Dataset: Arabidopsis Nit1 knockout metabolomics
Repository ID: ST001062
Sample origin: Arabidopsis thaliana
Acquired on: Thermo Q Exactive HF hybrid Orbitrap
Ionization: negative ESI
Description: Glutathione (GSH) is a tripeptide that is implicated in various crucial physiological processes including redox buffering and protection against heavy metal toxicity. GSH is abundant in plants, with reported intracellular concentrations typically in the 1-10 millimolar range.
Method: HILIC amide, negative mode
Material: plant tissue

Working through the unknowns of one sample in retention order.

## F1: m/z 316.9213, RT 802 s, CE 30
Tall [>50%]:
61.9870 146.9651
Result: Reads as inorganic or metal-containing ion. Confidence 0.65.

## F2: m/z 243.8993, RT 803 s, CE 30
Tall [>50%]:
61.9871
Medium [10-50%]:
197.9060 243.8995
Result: Reads as inorganic or metal-containing ion. This scan alone may not settle the call. Confidence 0.78.

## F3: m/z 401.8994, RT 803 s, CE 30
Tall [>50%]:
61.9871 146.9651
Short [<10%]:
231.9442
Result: Likely salt cluster ion: N5O15Na4-. Confidence 0.97.

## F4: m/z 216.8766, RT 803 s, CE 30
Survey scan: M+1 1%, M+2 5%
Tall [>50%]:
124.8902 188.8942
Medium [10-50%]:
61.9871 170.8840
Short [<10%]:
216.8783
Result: Reads as inorganic or metal-containing ion. Confidence 0.80.

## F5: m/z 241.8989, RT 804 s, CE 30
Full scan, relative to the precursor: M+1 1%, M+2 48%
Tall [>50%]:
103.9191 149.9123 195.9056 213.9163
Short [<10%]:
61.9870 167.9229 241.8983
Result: Reads as inorganic or metal-containing ion. Confidence 0.80.

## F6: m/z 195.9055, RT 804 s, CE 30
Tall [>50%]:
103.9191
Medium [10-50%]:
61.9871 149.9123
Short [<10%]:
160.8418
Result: Reads as inorganic or metal-containing ion. Confidence 0.80.

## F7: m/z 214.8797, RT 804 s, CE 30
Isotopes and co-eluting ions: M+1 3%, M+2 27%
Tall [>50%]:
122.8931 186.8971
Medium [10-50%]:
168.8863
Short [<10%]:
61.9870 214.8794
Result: Reads as inorganic or metal-containing ion. Confidence 0.80.

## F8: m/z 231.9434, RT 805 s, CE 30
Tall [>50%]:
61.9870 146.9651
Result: Reads as inorganic or metal-containing ion. Confidence 0.80.

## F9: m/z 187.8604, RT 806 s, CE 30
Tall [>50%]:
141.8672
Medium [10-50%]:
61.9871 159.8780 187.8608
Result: Reads as inorganic or metal-containing ion. Confidence 0.80.

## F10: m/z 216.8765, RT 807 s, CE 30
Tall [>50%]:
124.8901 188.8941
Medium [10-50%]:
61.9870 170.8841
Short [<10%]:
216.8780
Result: Reads as inorganic or metal-containing ion. Confidence 0.80.

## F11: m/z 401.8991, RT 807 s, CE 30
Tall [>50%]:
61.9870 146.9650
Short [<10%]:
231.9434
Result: Likely salt cluster ion: N5O15Na4-. Confidence 0.97.

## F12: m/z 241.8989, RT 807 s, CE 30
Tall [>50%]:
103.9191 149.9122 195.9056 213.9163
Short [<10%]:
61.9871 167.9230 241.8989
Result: Reads as inorganic or metal-containing ion. Confidence 0.80.

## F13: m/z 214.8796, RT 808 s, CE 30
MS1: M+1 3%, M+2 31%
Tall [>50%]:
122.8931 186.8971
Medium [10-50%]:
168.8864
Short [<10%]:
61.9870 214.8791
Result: Reads as inorganic or metal-containing ion. Confidence 0.80.

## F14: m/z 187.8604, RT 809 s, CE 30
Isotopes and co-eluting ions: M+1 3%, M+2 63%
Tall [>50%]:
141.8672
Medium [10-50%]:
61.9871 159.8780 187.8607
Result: Reads as inorganic or metal-containing ion. Confidence 0.80.

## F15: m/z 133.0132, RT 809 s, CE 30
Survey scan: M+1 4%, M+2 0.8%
Tall [>50%]:
71.0126 [C3H3O2-] 115.0026 [C4H3O4-]
Medium [10-50%]:
133.0131 [C4H5O5- (precursor)]
Short [<10%]:
72.9921 [C2HO3-] 125.8617
Result: Best ion formula, uncertain: C4H5O5-. Confidence 0.74.
